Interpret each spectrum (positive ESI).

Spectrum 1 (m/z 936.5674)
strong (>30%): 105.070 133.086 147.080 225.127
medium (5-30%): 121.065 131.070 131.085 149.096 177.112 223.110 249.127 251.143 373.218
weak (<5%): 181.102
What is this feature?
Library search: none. No formula scored well. Low-mass fragments fit 131.085 C10H11+, 131.070 C6H11O3+, 121.065 C8H9O+, 105.070 C8H9+. Observed at 12.3 min.

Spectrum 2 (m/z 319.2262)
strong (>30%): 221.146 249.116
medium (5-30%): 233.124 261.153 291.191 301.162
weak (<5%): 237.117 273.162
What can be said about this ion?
Ion formula probably C20H31O3+. A better scan would help confirm this. Much of the strong signal is not assigned to this ion. Observed at 12.4 min.

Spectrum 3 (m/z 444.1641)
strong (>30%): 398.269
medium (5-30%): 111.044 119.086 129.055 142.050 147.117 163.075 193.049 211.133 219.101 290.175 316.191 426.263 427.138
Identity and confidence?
Ion C23H26NO8+, likely [M+NH4]+ of C23H22O8; structure open. A better scan would help confirm this. (p = 0.92). Observed at 12.5 min.

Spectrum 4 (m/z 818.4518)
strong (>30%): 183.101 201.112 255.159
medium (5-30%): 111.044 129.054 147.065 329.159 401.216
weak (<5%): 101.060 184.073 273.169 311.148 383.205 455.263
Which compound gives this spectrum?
Fragments: 255.159 C14H23O4+, 201.112 C10H17O4+, 183.101 C10H15O3+. Ion C40H68NO16+, likely [M+NH4]+ of C40H64O16; structure open. (p = 0.73). Observed at 12.5 min.
Chance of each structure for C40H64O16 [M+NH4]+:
  O=C1CCCCC(=O)OCCCCOC(=O)CCCCC(=O)OCCCCOC(=O)CCCCC(=O)OCCCCOC(=O)CCCCC(=O)OCCCCO1 (0.36)
  something else (0.64)

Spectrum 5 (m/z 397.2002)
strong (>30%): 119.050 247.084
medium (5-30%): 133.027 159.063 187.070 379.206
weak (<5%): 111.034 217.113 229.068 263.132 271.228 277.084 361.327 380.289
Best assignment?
Ion formula probably C24H29O5+. A better scan would help confirm this. Observed at 12.6 min.

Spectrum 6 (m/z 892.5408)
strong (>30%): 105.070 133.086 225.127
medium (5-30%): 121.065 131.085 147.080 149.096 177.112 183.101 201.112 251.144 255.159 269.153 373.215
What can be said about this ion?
Ion formula probably C48H78NO14+. (p = 0.59). Observed at 12.6 min.
Chance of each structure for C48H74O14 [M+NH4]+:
  CC(c1ccccc1)c1ccc(OCCOCCOCCOCCOCCOCCOCCOCCOCCOCCOCCOCCOCCO)c(C(C)c2ccccc2)c1 (0.23)
  something else (0.77)

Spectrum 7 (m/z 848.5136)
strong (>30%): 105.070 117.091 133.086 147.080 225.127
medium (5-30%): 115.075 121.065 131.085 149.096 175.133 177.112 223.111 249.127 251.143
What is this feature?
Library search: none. No formula scored well. Low-mass fragments fit 149.096 C10H13O+, 131.085 C10H11+, 121.065 C8H9O+, 117.091 C6H13O2+, 115.075 C6H11O2+, 105.070 C8H9+. Observed at 12.6 min.

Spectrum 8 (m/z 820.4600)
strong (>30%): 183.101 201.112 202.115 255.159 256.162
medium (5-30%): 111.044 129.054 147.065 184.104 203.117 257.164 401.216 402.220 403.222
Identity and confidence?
Ion formula probably C40H68NO16+. The selected precursor is its M+2 isotope peak. (p = 0.56). Observed at 12.6 min.

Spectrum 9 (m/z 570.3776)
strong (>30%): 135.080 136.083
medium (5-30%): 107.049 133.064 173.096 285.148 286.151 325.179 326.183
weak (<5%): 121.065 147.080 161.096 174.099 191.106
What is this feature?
Ion formula probably C34H52NO6+. Another ion of the same compound would help confirm this. (p = 0.56). Observed at 12.7 min.

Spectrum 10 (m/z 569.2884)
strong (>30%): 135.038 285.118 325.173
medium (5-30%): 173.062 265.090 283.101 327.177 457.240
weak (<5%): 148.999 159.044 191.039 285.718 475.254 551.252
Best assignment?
Ion formula probably C36H41O6+. A better scan would help confirm this. Much of the strong signal is not assigned to this ion. Observed at 12.7 min.

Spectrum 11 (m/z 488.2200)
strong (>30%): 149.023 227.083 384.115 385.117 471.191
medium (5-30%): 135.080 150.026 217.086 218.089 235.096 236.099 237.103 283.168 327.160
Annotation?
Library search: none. Ranked ion formulas (unconfirmed): C25H31FN3O6+ (score 0.22, explains 91%). Low-mass fragments fit 135.080 C9H11O+. Observed at 12.7 min.

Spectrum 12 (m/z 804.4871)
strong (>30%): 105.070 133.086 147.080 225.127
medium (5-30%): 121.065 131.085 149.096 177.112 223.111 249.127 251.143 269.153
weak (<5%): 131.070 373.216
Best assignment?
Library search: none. No formula scored well. Low-mass fragments fit 149.096 C10H13O+, 131.085 C10H11+, 121.065 C8H9O+, 105.070 C8H9+. Observed at 12.8 min.

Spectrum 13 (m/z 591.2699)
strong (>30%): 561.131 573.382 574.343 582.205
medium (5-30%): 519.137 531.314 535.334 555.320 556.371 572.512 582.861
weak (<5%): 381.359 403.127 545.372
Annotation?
Ion formula probably C36H40NaO6+. Another ion of the same compound would help confirm this. Observed at 12.8 min.

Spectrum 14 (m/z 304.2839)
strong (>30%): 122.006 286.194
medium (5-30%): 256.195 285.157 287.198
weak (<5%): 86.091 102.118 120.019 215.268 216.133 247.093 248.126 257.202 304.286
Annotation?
Ion formula C17H38NO3+; adduct and structure open. A better scan would help confirm this. Much of the strong signal is not assigned to this ion. Observed at 12.8 min.

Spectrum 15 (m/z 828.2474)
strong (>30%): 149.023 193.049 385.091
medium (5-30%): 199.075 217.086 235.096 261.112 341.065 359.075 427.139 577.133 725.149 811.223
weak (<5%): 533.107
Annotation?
Ion C43H42NO16+, likely [M+NH4]+ of C43H38O16; structure open. (p = 0.82). Observed at 12.8 min.

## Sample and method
Source: Homo sapiens
Acquired on: LTQ Orbitrap Velos
Preparation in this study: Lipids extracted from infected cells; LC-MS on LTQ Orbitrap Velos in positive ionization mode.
Run details: strain: 2B4; time: 48 h post-infection; dose: MOI 5; method: lipidomics, positive ionization, LTQ Orbitrap Velos; treatment: icSARS-CoV delta ORF6 mutant infection; material: cells
Study: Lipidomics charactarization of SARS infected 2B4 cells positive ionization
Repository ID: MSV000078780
